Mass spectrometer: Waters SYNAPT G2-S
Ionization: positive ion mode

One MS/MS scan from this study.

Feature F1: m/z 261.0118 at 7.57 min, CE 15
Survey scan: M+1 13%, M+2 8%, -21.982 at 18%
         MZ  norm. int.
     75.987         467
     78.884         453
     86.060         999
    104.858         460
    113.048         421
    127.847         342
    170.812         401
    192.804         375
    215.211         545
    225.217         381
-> No confident formula. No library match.
